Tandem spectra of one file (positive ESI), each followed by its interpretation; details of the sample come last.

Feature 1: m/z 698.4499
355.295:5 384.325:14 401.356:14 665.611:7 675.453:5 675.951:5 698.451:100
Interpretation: Reads as siloxane background ion. A better scan would help confirm this. (p = 0.92). It comes off at 9.5 min.

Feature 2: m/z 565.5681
281.293:14[C18H37N2+] 282.279:100[C18H36NO+] 283.281:13 299.304:23[C18H39N2O+] 300.312:7 309.328:18[C20H41N2+] 310.312:91[C20H40NO+] 311.313:19 327.338:23[C20H43N2O+] 565.572:12[precursor]
Interpretation: [M+H]+ of C36H72N2O2; probably N-[2-(hexadecanoylamino)ethyl]octadecanamide, CCCCCCCCCCCCCCCCCC(=O)NCCNC(=O)CCCCCCCCCCCCCCC or a near isomer. Class: Fatty Acyls. (p = 0.73). It comes off at 9.5 min.
Structure candidates for C36H72N2O2 [M+H]+, most likely first: N-[2-(hexadecanoylamino)ethyl]octadecanamide, CCCCCCCCCCCCCCCCCC(=O)NCCNC(=O)CCCCCCCCCCCCCCC, p=73% | none of these, p=27%

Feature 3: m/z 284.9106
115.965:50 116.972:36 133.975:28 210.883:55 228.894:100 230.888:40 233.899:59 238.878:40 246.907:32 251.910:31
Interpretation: Reads as inorganic or metal-containing ion. (p = 0.80). It comes off at 10.3 min.

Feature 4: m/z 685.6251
105.069:9[C8H9+] 131.086:8[C10H11+] 384.325:61[C26H42NO+] 385.331:17 386.342:100[C26H44NO+] 387.347:32 401.351:24[C26H45N2O+] 403.370:18[C26H47N2O+] 667.614:21[C44H79N2O2+] 668.622:13[C44H80N2O2+•]
Interpretation: Ion formula probably C44H81N2O3+. (p = 0.59). It comes off at 10.6 min.
Structure candidates for C44H80N2O3 [M+H]+, most likely first: CCCCCCCCCCCCCCCCCC(=O)NCc1cccc(CNC(=O)CCCCCCCCCCC(O)CCCCCC)c1, p=26% | none of these, p=74%

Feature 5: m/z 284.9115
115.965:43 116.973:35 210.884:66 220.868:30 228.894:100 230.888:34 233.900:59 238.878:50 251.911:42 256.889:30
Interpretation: Reads as inorganic or metal-containing ion. (p = 0.80). It comes off at 10.9 min.

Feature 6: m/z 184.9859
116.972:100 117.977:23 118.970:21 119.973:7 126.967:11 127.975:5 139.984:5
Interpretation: Reads as inorganic or metal-containing ion. (p = 0.80). It comes off at 11.0 min.

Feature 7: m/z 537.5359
281.294:16[C18H37N2+] 282.280:100[C18H36NO+] 283.282:22 299.306:23[C18H39N2O+] 300.311:6 426.798:3 537.538:5[precursor]
Interpretation: Tentatively N-[2-(hexadecanoylamino)ethyl]hexadecanamide, CCCCCCCCCCCCCCCC(=O)NCCNC(=O)CCCCCCCCCCCCCCC or a related isomer (C34H68N2O2, [M+H]+). Class: Fatty Acyls. (p = 0.66). It comes off at 11.3 min.
Structure candidates for C34H68N2O2 [M+H]+, most likely first: N-[2-(hexadecanoylamino)ethyl]hexadecanamide, CCCCCCCCCCCCCCCC(=O)NCCNC(=O)CCCCCCCCCCCCCCC, p=66% | none of these, p=34%

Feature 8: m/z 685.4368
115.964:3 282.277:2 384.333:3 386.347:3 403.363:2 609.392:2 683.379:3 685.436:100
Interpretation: Composition C42H63NaO4P+; not identified further. Another ion of the same compound would help confirm this. It comes off at 11.4 min.

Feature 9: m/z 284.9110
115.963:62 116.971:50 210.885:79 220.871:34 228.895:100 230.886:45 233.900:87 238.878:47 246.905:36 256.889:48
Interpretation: Reads as inorganic or metal-containing ion. (p = 0.80). It comes off at 11.4 min.

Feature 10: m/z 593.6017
282.277:3 309.327:17[C20H41N2+] 310.311:100[C20H40NO+] 311.313:20 312.315:5 327.339:36[C20H43N2O+] 328.343:8 593.600:4[precursor]
Interpretation: [M+H]+ of C38H76N2O2; probably CCCCCCCCCCCCCCCCCC(=O)NCCNC(=O)CCCCCCCCCCCCCCCCC or a near isomer. Class: Fatty Acyls. (p = 0.75). It comes off at 11.5 min.
Structure candidates for C38H76N2O2 [M+H]+, most likely first: CCCCCCCCCCCCCCCCCC(=O)NCCNC(=O)CCCCCCCCCCCCCCCCC, p=75% | none of these, p=25%

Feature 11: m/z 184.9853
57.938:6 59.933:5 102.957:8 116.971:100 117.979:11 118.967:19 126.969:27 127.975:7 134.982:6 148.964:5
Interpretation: Reads as inorganic or metal-containing ion. (p = 0.80). It comes off at 11.6 min.

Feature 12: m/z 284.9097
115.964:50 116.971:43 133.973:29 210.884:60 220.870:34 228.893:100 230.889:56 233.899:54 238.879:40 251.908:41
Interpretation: Reads as inorganic or metal-containing ion. (p = 0.80). It comes off at 11.9 min.

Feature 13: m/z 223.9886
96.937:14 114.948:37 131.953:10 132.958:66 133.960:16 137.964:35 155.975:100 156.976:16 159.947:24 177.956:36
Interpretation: Reads as inorganic or metal-containing ion. (p = 0.80). It comes off at 12.1 min.

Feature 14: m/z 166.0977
83.062:7 107.063:5 123.093:10 124.086:100[C6H10N3+] 125.091:11 148.088:7
Interpretation: Ion C8H12N3O+, likely [M+H]+ of C8H11N3O; structure open. A better scan would help confirm this. (p = 0.93). It comes off at 12.2 min.

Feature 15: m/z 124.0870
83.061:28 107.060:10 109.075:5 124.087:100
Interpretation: Composition C6H10N3+; not identified further. It comes off at 12.2 min.

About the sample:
Species: Leptospira
Mass spectrometer: maXis
Strain: Manilae
Medium: medium with vitamin B12
Method: C18 LC-MS/MS positive mode, maXis
Study: Leptospira-media-test
